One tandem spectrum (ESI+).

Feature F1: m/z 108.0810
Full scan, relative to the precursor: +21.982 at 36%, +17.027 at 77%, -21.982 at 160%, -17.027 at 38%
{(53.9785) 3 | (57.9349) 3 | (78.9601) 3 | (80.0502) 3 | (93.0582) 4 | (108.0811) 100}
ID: C7H10N+; most likely C7H9N as [M+H]+. No structure assigned. RT = 12.3 min CE 35.

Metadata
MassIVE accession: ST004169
